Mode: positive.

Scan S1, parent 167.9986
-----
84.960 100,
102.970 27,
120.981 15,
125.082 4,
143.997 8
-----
Likely inorganic or metal-containing ion. (p = 0.80). Eluted at 6.2 min.

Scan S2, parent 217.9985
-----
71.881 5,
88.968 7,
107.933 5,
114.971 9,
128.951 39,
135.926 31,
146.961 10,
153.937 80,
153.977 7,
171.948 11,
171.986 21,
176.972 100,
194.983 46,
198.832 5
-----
Likely inorganic or metal-containing ion. (p = 0.80). Eluted at 6.3 min.

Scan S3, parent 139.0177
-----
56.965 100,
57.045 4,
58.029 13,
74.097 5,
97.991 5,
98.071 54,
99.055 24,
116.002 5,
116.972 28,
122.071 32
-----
Likely inorganic or metal-containing ion. A better scan would help confirm this. (p = 0.78). Eluted at 6.3 min.

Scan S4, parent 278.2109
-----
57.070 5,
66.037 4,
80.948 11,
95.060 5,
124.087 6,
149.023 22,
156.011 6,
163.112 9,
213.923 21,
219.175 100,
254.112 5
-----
Best ion formula, uncertain: C17H28NO2+. (p = 0.52). Eluted at 6.3 min.
Fragment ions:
- 57.070: C4H9+
- 163.112: C11H15O+
- 219.175: C15H23O+

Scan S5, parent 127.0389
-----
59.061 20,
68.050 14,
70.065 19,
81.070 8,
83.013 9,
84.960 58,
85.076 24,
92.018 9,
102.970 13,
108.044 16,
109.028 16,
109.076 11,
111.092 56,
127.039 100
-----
Mass differences fit H2O to 109.028. Eluted at 6.4 min.

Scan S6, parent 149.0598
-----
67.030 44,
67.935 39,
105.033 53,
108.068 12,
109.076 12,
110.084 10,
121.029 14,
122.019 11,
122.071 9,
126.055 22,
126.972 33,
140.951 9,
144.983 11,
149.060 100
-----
Best ion formula, uncertain: C9H9O2+. Eluted at 6.4 min.

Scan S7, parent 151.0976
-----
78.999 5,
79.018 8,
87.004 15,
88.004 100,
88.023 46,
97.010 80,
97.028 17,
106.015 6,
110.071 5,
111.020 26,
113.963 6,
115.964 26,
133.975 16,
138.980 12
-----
Best ion formula, uncertain: C7H11N4+. This spectrum alone may not be enough to confirm it. Some main peaks are unassigned, so the spectrum may be mixed. Eluted at 6.4 min.

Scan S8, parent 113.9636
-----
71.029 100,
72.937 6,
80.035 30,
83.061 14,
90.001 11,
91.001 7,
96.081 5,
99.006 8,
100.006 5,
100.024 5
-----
Not annotated. Eluted at 6.5 min.

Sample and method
MS platform: Q Exactive
Run type: blank
Method: C18 RP-UHPLC Q Exactive positive
Title: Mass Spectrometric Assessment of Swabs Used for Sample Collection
